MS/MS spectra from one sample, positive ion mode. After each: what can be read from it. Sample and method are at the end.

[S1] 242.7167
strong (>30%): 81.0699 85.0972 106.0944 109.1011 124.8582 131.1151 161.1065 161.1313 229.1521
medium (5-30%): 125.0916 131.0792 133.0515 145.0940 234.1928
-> Not annotated. Eluted at 3.5 min.

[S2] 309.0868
strong (>30%): 263.0818 [C16H11N2O2+] 309.0868 [C17H13N2O4+ (precursor)]
medium (5-30%): 180.0796 [C13H10N+] 205.0764 [C14H9N2+] 206.0819 207.0912 [C14H11N2+] 264.0834 281.0911 [C16H13N2O3+]
weak (<5%): 218.0768 223.0630 234.0715 235.0874 282.0910 291.0773
-> Tentatively Flazin, O=C(O)c1cc2c([nH]c3ccccc32)c(-c2ccc(CO)o2)n1 or a related isomer (C17H12N2O4, [M+H]+). Likely class: Harmala alkaloids. (p = 0.52). Eluted at 3.5 min.
Ranked candidates for C17H12N2O4 [M+H]+: Flazin, O=C(O)c1cc2c([nH]c3ccccc32)c(-c2ccc(CO)o2)n1 47%; other 53%

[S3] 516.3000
strong (>30%): 126.0217 [C2H8NO3S+] 337.2522 [C24H33O+] 462.2672 [C26H40NO4S+] 480.2792 481.2811
medium (5-30%): 147.1160 [C11H15+] 159.1159 [C12H15+] 208.0631 [C7H14NO4S+] 211.1505 [C13H23S+] 319.2401 [C24H31+] 355.2650 [C21H39O2S+] 416.3175 [C23H46NO3S+] 478.2618 498.2869 [C26H44NO6S+]
-> The ion is C26H46NO7S+. Likely class: Steroids and steroid derivatives. (p = 1.00). Eluted at 3.5 min.

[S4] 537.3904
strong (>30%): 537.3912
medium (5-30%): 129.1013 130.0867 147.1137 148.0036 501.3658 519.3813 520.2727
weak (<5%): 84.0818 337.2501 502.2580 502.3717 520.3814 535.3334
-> Best ion formula, uncertain: C30H53N2O6+. Eluted at 3.6 min.

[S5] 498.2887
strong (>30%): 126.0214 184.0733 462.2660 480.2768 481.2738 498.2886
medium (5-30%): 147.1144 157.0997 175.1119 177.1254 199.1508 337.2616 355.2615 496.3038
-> Losses from the precursor: H2O to 480.2768, 2 H2O to 462.2660. Eluted at 3.6 min.

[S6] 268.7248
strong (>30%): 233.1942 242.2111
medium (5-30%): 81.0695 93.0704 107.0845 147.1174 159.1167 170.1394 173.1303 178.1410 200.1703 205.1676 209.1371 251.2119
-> No annotation. Eluted at 3.6 min.

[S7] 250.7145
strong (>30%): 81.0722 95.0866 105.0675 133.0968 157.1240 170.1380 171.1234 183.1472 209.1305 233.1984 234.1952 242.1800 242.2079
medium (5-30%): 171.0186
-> No confident match or formula. Eluted at 3.6 min.

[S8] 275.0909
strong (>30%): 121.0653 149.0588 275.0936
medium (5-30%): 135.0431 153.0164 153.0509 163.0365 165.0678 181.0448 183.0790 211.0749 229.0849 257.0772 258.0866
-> Losses from the precursor: CH2O2 to 229.0849, CH2O2 + H2O to 211.0749. Eluted at 3.7 min.

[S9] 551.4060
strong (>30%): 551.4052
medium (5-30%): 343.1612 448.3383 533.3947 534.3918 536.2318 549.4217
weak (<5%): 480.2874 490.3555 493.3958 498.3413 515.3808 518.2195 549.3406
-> Best ion formula, uncertain: C31H55N2O6+. A better scan would help confirm this. Eluted at 3.7 min.

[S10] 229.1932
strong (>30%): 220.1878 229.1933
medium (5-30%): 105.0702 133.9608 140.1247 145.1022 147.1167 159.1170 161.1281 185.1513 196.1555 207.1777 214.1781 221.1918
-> Low-mass fragments fit 147.1167 C11H15+. Eluted at 3.7 min.

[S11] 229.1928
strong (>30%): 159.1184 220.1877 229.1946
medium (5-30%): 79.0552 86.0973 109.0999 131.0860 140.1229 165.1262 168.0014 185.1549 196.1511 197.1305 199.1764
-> No confident match or formula. Eluted at 3.7 min.

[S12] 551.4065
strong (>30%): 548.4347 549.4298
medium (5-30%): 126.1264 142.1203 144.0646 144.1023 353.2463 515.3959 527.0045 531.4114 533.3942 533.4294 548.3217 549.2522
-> Best ion formula, uncertain: C31H55N2O6+. A better scan would help confirm this. Eluted at 3.8 min.

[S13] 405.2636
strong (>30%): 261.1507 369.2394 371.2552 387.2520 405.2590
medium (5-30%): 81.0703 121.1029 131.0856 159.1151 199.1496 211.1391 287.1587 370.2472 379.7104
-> Losses from the precursor: H2O to 387.2520. Low-mass fragments fit 131.0856 C10H11+. Eluted at 3.8 min.

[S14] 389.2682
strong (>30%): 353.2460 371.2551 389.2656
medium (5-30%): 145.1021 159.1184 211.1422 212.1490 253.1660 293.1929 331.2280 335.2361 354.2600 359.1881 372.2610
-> Likely formula C24H36O4 ([M+H]+, ion C24H37O4+). Eluted at 3.9 min.

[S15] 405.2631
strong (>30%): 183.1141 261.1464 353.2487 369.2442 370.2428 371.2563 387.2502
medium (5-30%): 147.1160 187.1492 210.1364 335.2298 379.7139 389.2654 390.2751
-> Likely formula C24H36O5 ([M+H]+, ion C24H37O5+). Much of the strong signal is not assigned to this ion. Eluted at 3.9 min.

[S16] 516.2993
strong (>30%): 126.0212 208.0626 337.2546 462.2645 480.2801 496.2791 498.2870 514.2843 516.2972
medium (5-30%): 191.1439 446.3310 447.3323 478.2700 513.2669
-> Best ion formula, uncertain: C26H46NO7S+. Eluted at 3.9 min.

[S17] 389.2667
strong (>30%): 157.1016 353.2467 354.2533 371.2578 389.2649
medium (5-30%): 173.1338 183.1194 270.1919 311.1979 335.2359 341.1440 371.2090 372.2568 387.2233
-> The ion is C24H37O4+. A better scan would help confirm this. Eluted at 3.9 min.

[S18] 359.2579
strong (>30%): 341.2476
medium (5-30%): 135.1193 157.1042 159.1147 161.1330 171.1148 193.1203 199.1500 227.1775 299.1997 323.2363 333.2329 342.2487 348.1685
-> Losses from the precursor: H2O to 341.2476, 2 H2O to 323.2363. Candidate ion formulas, none certain: C23H35O3+ 0.65. If C23H35O3+: peaks explained: 341.2476 C23H33O2+, 323.2363 C23H31O+, 299.1997 C20H27O2+. Eluted at 3.9 min.

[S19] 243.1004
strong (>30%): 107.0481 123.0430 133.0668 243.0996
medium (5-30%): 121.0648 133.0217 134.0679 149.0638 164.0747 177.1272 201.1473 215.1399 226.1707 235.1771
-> The ion is C15H15O3+. A better scan would help confirm this. Eluted at 4.0 min.

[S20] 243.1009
strong (>30%): 107.0493 [C7H7O+] 123.0425 133.0647 [C9H9O+] 243.1008 [C15H15O3+ (precursor)]
medium (5-30%): 98.0583 149.0588 [C9H9O2+] 164.0809 173.0936 227.1739 231.0691 235.1779 241.0570
weak (<5%): 108.0464 115.0550
-> Likely formula C15H14O3 ([M+H]+, ion C15H15O3+). A better scan would help confirm this. (p = 0.80). Eluted at 4.0 min.
Ranked candidates for C15H14O3 [M+H]+: Equol, Oc1ccc(C2COc3cc(O)ccc3C2)cc1 32%; 3-(3-hydroxyphenyl)-3,4-dihydro-2H-1-benzopyran-7-ol, Oc1cccc(C2COc3cc(O)ccc3C2)c1 12%; 2-(2-hydroxyphenyl)-3,4-dihydro-2H-chromen-7-ol, Oc1ccc2c(c1)OC(c1ccccc1O)CC2 3%; other 53%

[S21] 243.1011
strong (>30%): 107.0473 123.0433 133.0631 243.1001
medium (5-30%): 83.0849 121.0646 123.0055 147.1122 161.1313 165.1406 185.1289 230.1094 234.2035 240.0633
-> Likely formula C15H14O3 ([M+H]+, ion C15H15O3+). Eluted at 4.0 min.

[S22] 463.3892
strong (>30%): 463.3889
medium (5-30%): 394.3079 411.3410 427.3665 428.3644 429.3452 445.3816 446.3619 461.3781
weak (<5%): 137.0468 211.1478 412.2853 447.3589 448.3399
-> Best ion formula, uncertain: C28H51N2O3+. Eluted at 4.0 min.

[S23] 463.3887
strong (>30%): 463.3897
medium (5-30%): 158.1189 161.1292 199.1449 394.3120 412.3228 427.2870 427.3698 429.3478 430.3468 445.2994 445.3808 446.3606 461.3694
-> Best ion formula, uncertain: C28H51N2O3+. A better scan would help confirm this. Eluted at 4.0 min.

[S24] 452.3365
strong (>30%): 398.3032 [C26H40NO2+] 416.3153 [C26H42NO3+] 434.3241 [C26H44NO4+] 435.3268 452.3348 [C26H46NO5+ (precursor)]
medium (5-30%): 144.1008 [C7H14NO2+] 159.1183 183.1157 [C14H15+] 225.1626 [C17H21+] 241.1593 319.2424 [C24H31+] 337.2524 [C24H33O+] 417.3188 450.3015
-> Likely formula C26H45NO5 ([M+H]+, ion C26H46NO5+). (p = 0.80). Eluted at 4.1 min.

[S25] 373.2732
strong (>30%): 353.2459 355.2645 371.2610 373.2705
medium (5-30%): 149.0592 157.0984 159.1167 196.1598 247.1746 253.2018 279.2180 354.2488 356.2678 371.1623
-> Best ion formula, uncertain: C24H37O3+. Much of the strong signal is not assigned to this ion. Eluted at 4.1 min.

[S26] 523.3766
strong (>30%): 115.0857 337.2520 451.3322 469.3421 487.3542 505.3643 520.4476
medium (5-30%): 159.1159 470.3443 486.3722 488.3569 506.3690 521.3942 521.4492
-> Losses from the precursor: H2O to 505.3643, 2 H2O to 487.3542. Low-mass fragments fit 159.1159 C12H15+, 115.0857 C5H11N2O+. Eluted at 4.1 min.

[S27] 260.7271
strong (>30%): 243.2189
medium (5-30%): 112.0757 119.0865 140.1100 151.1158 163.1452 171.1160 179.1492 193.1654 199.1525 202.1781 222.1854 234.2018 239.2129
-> Not annotated. Eluted at 4.1 min.

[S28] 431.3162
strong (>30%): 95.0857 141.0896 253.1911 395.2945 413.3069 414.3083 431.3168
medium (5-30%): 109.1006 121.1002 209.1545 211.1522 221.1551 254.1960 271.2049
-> Best ion formula, uncertain: C27H43O4+. Eluted at 4.1 min.

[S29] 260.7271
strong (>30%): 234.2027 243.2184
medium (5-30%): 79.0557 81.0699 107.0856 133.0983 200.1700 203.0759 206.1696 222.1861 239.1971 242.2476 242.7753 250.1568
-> No annotation. Eluted at 4.2 min.

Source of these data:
Organism: Mus musculus
Mass spectrometer: Bruker impact HD (Q-TOF)
Preparation in this study: Untargeted LC-MS/MS on a Bruker impact HD Q-TOF of extracts from maternal and fetal tissues, serum, urine, feces and cecal content.
Run details: material: feces; time: embryonic day 17.5
Title: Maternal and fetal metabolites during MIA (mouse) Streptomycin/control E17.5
